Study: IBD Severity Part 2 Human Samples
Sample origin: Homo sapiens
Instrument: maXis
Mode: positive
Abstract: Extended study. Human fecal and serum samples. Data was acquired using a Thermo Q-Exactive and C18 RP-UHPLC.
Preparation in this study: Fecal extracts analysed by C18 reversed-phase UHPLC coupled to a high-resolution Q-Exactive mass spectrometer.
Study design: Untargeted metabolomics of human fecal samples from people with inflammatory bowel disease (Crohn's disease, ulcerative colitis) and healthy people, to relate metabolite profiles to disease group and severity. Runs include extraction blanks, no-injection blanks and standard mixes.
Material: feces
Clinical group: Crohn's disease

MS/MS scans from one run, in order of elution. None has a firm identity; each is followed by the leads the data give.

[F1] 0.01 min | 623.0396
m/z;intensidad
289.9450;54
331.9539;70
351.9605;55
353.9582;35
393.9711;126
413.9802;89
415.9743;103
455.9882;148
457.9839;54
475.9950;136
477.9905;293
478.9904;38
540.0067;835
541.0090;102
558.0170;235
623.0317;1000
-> Likely inorganic or metal-containing ion. A better scan would help confirm this.

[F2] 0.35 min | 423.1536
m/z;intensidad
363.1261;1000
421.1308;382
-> Ion C15H28NaO12+, likely [M+Na]+ of C15H28O12; structure open. A better scan would help confirm this.

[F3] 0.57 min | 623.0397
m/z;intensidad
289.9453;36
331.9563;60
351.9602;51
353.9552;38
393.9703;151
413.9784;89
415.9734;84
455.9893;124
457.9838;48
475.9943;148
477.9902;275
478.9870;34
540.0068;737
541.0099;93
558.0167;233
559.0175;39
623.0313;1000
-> Likely inorganic or metal-containing ion. A better scan would help confirm this.

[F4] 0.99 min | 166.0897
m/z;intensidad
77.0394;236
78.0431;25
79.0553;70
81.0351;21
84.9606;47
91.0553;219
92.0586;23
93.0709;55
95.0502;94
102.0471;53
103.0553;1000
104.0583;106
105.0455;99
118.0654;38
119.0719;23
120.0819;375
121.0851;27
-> Tentatively Phenylalanine, NC(Cc1ccccc1)C(=O)O or a related isomer (C9H11NO2, [M+H]+).
Peaks: 120.0819 C8H10N+; 103.0553 C8H7+; 95.0502 C6H7O+; 93.0709 C7H9+; 91.0553 C7H7+; 79.0553 C6H7+; 77.0394 C6H5+
Chance of each structure for C9H11NO2 [M+H]+: Phenylalanine, NC(Cc1ccccc1)C(=O)O: 0.36; something else: 0.64

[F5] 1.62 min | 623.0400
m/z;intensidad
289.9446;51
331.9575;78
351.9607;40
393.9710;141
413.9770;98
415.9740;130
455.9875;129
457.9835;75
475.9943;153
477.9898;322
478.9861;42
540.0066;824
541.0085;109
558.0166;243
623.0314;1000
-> Likely inorganic or metal-containing ion. A better scan would help confirm this.

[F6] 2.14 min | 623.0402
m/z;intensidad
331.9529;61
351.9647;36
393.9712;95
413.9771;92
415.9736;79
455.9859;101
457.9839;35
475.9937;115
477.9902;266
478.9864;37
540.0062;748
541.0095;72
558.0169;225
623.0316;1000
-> Likely inorganic or metal-containing ion. A better scan would help confirm this.

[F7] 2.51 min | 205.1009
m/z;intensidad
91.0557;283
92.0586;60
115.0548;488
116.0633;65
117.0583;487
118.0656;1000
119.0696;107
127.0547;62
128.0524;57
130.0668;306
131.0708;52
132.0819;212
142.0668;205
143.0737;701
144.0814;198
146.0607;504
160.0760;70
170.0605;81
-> Ion C11H13N2O2+, likely [M+H]+ of C11H12N2O2; structure open. Likely class: Indoles and derivatives.
Peaks: 170.0605 C11H8NO+; 160.0760 C10H10NO+; 146.0607 C9H8NO+; 144.0814 C10H10N+; 132.0819 C9H10N+; 127.0547 C10H7+; 118.0656 C8H8N+; 115.0548 C9H7+
Chance of each structure for C11H12N2O2 [M+H]+: Tryptophan, NC(Cc1c[nH]c2ccccc12)C(=O)O: 0.16; something else: 0.84

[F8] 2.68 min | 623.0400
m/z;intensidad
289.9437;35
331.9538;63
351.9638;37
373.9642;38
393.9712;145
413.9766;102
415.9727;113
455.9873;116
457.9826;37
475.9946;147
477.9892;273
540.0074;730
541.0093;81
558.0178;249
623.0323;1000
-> Likely inorganic or metal-containing ion. A better scan would help confirm this.

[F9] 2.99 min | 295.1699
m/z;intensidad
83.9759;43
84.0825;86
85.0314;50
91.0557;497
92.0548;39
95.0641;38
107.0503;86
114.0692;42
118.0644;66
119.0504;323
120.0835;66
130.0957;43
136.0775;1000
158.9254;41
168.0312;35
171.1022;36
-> Ion formula probably C15H23N2O4+. A better scan would help confirm this. Much of the strong signal is not assigned to this ion.

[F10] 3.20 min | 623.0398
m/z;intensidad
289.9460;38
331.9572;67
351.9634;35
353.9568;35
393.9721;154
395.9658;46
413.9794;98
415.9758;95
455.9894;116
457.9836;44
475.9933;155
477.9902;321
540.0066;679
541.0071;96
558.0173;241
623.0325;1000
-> Likely inorganic or metal-containing ion. A better scan would help confirm this.

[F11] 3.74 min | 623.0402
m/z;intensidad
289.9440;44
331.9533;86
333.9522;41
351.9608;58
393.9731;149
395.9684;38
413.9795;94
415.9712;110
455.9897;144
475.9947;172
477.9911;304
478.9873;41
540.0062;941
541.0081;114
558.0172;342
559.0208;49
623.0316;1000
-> Likely inorganic or metal-containing ion. A better scan would help confirm this.

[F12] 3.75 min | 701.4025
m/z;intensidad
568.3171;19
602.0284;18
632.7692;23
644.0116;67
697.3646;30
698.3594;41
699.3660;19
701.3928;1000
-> Ion formula probably C30H62NaO16+. Another ion of the same compound would help confirm this.

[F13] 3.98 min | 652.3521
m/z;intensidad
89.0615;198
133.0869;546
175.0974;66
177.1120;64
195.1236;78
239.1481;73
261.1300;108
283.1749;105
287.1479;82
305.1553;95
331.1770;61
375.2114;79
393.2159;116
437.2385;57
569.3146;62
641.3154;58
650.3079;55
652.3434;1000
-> Ion formula probably C30H54NO14+. The call may need more than this one scan.
Peaks: 652.3434 C30H54NO14+ (precursor); 569.3146 C26H49O13+; 437.2385 C20H37O10+; 287.1479 C14H23O6+; 283.1749 C12H27O7+; 261.1300 C12H21O6+; 239.1481 C10H23O6+; 195.1236 C8H19O5+; 177.1120 C8H17O4+; 175.0974 C8H15O4+; 133.0869 C6H13O3+

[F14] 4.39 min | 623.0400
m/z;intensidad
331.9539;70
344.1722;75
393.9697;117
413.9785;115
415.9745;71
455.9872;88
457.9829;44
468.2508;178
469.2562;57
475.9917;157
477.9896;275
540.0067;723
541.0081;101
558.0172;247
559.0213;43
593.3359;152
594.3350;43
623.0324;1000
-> Likely inorganic or metal-containing ion. A better scan would help confirm this.

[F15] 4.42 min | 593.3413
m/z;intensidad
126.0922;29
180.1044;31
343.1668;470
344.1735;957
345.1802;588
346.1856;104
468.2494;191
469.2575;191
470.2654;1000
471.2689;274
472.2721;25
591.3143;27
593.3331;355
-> Ion C33H45N4O6+, likely [M+H]+ of C33H44N4O6; structure open. A better scan would help confirm this.
Peaks: 593.3331 C33H45N4O6+ (precursor); 469.2575 C28H37O6+; 344.1735 C22H22N3O+
Chance of each structure for C33H44N4O6 [M+H]+: CCC1=C(C)C(=O)NC1CC1=NC(=Cc2[nH]c(CC3NC(=O)C(CC)C3C)c(C)c2CCC(=O)O)C(CCC(=O)O)=C1C (in silico): 0.10; CCC=C(C)C(Cc1[nH]c(C=C2N=C(CC3NC(=O)C(C)=C3CC)C(C)=C2CCC(=O)O)c(CCC(=O)O)c1C)NC=O: 0.03; something else: 0.87

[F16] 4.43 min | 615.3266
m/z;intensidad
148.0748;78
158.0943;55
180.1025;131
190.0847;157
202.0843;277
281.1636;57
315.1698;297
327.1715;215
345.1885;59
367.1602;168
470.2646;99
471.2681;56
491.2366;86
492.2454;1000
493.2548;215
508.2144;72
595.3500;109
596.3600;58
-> Ion C33H44N4NaO6+, likely [M+Na]+ of C33H44N4O6; structure open. Likely class: Tetrapyrroles and derivatives.
Peaks: 180.1025 C10H14NO2+; 148.0748 C9H10NO+
Chance of each structure for C33H44N4O6 [M+Na]+: Urobilinogen, CCC1=C(C)C(Cc2[nH]c(Cc3[nH]c(CC4NC(=O)C(C)=C4CC)c(C)c3CCC(=O)O)c(CCC(=O)O)c2C)NC1=O: 0.48; CCC1=C(C)C(Cc2[nH]c(Cc3[nH]c(CC4NC(=O)C(CC)=C4C)c(C)c3CCC(=O)O)c(CCC(=O)O)c2C)NC1=O: 0.05; something else: 0.47

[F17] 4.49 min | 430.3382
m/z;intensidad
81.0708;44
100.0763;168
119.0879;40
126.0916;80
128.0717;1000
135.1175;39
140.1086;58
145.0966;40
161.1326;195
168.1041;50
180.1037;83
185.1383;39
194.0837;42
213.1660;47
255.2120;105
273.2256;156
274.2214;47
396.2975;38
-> Ion C27H44NO3+, likely [M+H]+ of C27H43NO3; structure open.
Peaks: 255.2120 C19H27+; 161.1326 C12H17+; 128.0717 C6H10NO2+; 126.0916 C7H12NO+; 100.0763 C5H10NO+; 81.0708 C6H9+

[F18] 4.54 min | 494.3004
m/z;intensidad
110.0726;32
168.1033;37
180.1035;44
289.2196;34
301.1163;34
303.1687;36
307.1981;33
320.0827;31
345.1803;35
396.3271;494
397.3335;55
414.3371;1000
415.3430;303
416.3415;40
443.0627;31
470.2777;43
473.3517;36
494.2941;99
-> Ion C27H44NO5S+, likely [M+H]+ of C27H43NO5S; structure open.
Peaks: 494.2941 C27H44NO5S+ (precursor); 414.3371 C27H44NO2+; 396.3271 C27H42NO+; 180.1035 C7H18NO2S+

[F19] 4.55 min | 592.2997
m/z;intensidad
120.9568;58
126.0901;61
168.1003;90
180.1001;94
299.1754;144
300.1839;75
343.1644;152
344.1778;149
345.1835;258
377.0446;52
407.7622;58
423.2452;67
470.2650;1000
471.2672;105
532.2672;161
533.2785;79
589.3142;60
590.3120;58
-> Ion formula probably C29H47NNaO8S+. A better scan would help confirm this.
Peaks: 532.2672 C27H43NNaO6S+; 423.2452 C25H36NaO4+; 120.9568 C2HO4S+

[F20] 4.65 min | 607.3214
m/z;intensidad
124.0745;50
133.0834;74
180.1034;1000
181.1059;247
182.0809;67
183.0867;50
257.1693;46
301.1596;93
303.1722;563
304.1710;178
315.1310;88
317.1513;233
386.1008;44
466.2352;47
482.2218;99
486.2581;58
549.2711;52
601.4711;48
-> Ion C33H43N4O7+, likely [M+H]+ of C33H42N4O7; structure open.

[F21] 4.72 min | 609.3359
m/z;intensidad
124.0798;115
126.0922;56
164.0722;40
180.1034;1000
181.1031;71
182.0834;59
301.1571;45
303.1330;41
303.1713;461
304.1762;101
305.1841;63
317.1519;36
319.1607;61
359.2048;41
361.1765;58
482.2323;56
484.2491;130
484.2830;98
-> Ion formula probably C33H45N4O7+. A better scan would help confirm this.

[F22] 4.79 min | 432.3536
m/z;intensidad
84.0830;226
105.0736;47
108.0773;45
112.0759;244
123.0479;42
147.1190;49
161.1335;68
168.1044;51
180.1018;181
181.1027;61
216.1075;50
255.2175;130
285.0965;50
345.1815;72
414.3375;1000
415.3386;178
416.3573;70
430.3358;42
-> Ion C27H46NO3+, likely [M+H]+ of C27H45NO3; structure open. A better scan would help confirm this.
Peaks: 414.3375 C27H44NO2+; 180.1018 C10H14NO2+; 112.0759 C6H10NO+
Chance of each structure for C27H45NO3 [M+H]+: CC1CNC2C(C)C3C(CC4C5CCC6CC(O)CCC6(C)C5CCC43C)OC2(O)C1: 0.25; CC1CNC2(CC1O)OC1CC3C4CCC5CC(O)CCC5(C)C4CCC3(C)C1C2C: 0.04; something else: 0.71

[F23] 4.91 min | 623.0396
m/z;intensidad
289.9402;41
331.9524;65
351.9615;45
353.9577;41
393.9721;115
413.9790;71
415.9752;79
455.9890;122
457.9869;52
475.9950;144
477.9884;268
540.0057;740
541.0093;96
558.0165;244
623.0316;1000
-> Likely inorganic or metal-containing ion. A better scan would help confirm this.

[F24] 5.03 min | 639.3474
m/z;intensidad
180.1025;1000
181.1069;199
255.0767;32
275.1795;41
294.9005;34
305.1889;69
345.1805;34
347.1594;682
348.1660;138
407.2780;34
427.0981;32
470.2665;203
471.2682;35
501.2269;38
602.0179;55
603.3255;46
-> Ion C34H47N4O8+, likely [M+H]+ of C34H46N4O8; structure open. Likely class: Tetrapyrroles and derivatives.
Peaks: 305.1889 C22H25O+; 275.1795 C21H23+; 180.1025 C10H14NO2+

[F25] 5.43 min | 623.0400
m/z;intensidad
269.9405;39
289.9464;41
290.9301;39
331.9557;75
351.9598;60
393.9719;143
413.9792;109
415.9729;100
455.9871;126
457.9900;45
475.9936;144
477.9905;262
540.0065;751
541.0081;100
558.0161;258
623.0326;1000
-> Likely inorganic or metal-containing ion. A better scan would help confirm this.
